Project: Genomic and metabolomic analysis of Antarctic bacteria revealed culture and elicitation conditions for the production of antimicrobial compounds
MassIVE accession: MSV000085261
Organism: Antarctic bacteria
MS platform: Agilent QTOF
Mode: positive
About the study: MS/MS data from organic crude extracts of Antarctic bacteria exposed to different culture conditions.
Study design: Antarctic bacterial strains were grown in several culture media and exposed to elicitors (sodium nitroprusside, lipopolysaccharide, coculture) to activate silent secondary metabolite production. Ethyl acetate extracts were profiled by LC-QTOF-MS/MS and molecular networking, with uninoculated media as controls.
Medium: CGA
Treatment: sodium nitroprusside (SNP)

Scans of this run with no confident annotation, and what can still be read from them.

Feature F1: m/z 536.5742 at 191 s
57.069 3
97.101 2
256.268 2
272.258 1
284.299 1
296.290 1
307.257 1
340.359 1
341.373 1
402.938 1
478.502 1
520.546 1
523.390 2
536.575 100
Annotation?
Ion formula probably C36H74NO+.

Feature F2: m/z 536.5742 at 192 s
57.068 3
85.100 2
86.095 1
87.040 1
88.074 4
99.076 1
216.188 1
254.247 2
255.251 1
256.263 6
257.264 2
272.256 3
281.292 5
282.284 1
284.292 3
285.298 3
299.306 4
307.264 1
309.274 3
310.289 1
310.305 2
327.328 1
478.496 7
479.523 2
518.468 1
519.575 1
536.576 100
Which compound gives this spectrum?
Ion formula probably C36H74NO+.

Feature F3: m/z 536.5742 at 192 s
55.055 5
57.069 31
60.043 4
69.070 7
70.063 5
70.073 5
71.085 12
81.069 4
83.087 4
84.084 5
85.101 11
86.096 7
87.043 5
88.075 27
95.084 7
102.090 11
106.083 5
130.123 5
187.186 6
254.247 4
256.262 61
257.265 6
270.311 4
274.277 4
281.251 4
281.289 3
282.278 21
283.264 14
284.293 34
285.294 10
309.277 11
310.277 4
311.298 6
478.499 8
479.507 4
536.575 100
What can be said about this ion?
Likely formula C36H73NO ([M+H]+, ion C36H74NO+). A better scan would help confirm this.
Candidates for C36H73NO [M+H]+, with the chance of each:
  N-octadecyloctadecanamide, CCCCCCCCCCCCCCCCCCNC(=O)CCCCCCCCCCCCCCCCC: 0.30
  CCCCCCCCCCCCCCCCCCNC(=O)CCCCCCCCCCCCCCC(C)C (in silico): 0.05
  16-methyl-N-(16-methylheptadecyl)heptadecanamide, CC(C)CCCCCCCCCCCCCCCNC(=O)CCCCCCCCCCCCCCC(C)C: 0.04
  not listed: 0.61
Peak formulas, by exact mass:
  55.055 = C4H7+
  57.069 = C4H9+
  60.043 = C2H6NO+
  69.070 = C5H9+
  71.085 = C5H11+
  81.069 = C6H9+
  83.087 = C6H11+
  85.101 = C6H13+
  86.096 = C5H12N+
  88.075 = C4H10NO+
  95.084 = C7H11+
  102.090 = C5H12NO+
  130.123 = C7H16NO+
  254.247 = C16H32NO+
  256.262 = C16H34NO+
  282.278 = C18H36NO+
  284.293 = C18H38NO+
  478.499 = C32H64NO+ (C4H10 lost)
  536.575 = C36H74NO+ precursor

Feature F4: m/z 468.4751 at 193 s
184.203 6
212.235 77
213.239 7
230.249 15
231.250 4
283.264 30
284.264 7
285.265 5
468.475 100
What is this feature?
Likely formula C30H61NO2 ([M+H]+, ion C30H62NO2+). Class: Fatty Acyls. A better scan would help confirm this.
Peak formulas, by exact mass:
  212.235 = C14H30N+
  230.249 = C14H32NO+
  283.264 = C18H35O2+
  468.475 = C30H62NO2+ precursor

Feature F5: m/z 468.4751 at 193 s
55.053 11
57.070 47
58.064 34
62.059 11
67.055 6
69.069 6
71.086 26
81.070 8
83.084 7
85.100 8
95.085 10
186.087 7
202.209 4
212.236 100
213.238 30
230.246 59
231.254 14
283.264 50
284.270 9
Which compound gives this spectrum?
Ion formula probably C30H62NO2+.
Peak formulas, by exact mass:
  55.053 = C4H7+
  57.070 = C4H9+
  58.064 = C3H8N+
  62.059 = C2H8NO+
  67.055 = C5H7+
  69.069 = C5H9+
  71.086 = C5H11+
  81.070 = C6H9+
  83.084 = C6H11+
  85.100 = C6H13+
  95.085 = C7H11+
  212.236 = C14H30N+
  230.246 = C14H32NO+
  283.264 = C18H35O2+

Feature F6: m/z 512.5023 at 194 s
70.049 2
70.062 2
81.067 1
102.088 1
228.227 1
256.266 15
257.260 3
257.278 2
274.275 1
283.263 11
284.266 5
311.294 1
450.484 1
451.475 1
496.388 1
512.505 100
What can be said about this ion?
Ion formula probably C32H66NO3+. A better scan would help confirm this.

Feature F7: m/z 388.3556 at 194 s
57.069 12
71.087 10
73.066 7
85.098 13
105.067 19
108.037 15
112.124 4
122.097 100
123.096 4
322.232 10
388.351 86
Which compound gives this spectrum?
Formula candidates: C26H46NO+ (45% of fragment height). If right, neutral C26H45NO, [M+H]+. Assuming C26H46NO+: main product ions: 122.097 C8H12N+, 73.066 C4H9O+, 57.069 C4H9+.

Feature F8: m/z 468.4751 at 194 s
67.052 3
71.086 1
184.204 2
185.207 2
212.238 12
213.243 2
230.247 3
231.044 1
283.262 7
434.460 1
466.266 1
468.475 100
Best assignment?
Likely formula C30H61NO2 ([M+H]+, ion C30H62NO2+). Class: Fatty Acyls. A better scan would help confirm this.
Peak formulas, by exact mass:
  71.086 = C5H11+
  184.204 = C12H26N+
  212.238 = C14H30N+
  230.247 = C14H32NO+
  283.262 = C18H35O2+
  468.475 = C30H62NO2+ precursor

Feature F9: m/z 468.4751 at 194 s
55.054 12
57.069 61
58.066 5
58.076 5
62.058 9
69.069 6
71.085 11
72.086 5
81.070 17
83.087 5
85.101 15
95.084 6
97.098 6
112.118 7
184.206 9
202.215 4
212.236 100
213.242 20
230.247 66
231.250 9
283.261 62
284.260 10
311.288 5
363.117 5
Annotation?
Likely formula C30H61NO2 ([M+H]+, ion C30H62NO2+). A better scan would help confirm this.
Peak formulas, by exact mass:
  55.054 = C4H7+
  57.069 = C4H9+
  58.066 = C3H8N+
  69.069 = C5H9+
  71.085 = C5H11+
  81.070 = C6H9+
  83.087 = C6H11+
  85.101 = C6H13+
  95.084 = C7H11+
  184.206 = C12H26N+
  202.215 = C12H28NO+
  212.236 = C14H30N+
  230.247 = C14H32NO+
  283.261 = C18H35O2+
  284.260 = C17H34NO2+

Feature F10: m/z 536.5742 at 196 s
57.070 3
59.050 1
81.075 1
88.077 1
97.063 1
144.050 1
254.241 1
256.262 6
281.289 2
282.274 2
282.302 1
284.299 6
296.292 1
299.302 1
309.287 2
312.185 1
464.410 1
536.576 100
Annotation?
Ion formula probably C36H74NO+.

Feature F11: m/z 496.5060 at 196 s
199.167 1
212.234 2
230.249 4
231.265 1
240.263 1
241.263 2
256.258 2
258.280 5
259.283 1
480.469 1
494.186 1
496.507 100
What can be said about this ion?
Ion formula probably C32H66NO2+.

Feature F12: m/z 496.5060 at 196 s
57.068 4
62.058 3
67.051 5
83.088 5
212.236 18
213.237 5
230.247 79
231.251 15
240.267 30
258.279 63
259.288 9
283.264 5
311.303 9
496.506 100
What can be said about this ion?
Ion formula probably C32H66NO2+.
Peak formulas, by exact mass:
  57.068 = C4H9+
  212.236 = C14H30N+
  230.247 = C14H32NO+
  240.267 = C16H34N+
  258.279 = C16H36NO+
  283.264 = C18H35O2+
  496.506 = C32H66NO2+ precursor

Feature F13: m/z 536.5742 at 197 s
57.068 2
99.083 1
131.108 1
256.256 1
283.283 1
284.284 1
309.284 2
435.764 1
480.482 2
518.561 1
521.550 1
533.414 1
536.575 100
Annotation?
Ion formula C36H74NO+; adduct and structure open. A better scan would help confirm this.

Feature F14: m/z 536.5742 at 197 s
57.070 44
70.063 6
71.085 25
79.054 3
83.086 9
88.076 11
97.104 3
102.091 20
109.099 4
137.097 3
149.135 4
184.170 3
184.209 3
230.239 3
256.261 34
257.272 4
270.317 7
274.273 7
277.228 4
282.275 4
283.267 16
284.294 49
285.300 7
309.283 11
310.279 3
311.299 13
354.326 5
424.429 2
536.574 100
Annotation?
Likely formula C36H73NO ([M+H]+, ion C36H74NO+). Class: Fatty Acyls. A better scan would help confirm this.
Candidates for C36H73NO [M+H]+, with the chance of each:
  N-octadecyloctadecanamide, CCCCCCCCCCCCCCCCCCNC(=O)CCCCCCCCCCCCCCCCC: 0.30
  CCCCCCCCCCCCCCCCCCNC(=O)CCCCCCCCCCCCCCC(C)C (in silico): 0.05
  16-methyl-N-(16-methylheptadecyl)heptadecanamide, CC(C)CCCCCCCCCCCCCCCNC(=O)CCCCCCCCCCCCCCC(C)C: 0.04
  not listed: 0.61
Peak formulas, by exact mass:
  57.070 = C4H9+
  71.085 = C5H11+
  79.054 = C6H7+
  83.086 = C6H11+
  88.076 = C4H10NO+
  102.091 = C5H12NO+
  184.170 = C11H22NO+
  256.261 = C16H34NO+
  270.317 = C18H40N+
  284.294 = C18H38NO+
  536.574 = C36H74NO+ precursor

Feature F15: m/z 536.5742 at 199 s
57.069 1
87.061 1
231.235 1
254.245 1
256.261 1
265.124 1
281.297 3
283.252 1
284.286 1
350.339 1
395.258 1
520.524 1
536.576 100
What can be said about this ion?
Ion formula C36H74NO+; adduct and structure open. A better scan would help confirm this.

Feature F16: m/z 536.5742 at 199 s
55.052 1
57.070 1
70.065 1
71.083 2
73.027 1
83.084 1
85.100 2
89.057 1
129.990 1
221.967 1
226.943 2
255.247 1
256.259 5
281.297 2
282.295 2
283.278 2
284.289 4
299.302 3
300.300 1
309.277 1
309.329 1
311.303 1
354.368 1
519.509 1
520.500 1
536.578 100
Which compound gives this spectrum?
Ion formula C36H74NO+; adduct and structure open. A better scan would help confirm this.
